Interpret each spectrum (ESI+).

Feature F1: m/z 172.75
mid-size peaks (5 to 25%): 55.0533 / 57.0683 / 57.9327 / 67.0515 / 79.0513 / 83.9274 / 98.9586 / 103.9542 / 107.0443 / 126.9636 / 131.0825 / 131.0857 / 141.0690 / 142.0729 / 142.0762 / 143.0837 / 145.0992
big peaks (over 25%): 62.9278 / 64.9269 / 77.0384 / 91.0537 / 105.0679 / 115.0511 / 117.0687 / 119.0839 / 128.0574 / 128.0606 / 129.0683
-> Not annotated. Eluted at 1926 s.

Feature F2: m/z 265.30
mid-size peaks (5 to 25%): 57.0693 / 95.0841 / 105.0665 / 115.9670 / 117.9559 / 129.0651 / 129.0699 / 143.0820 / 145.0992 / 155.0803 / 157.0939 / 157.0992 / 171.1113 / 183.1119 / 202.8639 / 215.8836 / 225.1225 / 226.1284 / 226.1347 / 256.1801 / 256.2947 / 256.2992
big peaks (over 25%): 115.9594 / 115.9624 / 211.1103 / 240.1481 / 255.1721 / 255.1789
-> Unassigned. Eluted at 1926 s.

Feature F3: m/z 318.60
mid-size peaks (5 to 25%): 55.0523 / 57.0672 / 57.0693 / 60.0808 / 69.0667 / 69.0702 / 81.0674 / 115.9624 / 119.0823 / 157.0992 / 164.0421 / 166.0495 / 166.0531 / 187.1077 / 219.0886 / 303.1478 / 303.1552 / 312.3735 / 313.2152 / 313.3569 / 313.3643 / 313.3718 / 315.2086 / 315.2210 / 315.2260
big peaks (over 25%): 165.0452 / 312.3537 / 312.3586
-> By mass alone: 69.0702 C5H9+, 60.0808 C3H10N+. Eluted at 1926 s.

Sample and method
Species named by the depositors: Water
This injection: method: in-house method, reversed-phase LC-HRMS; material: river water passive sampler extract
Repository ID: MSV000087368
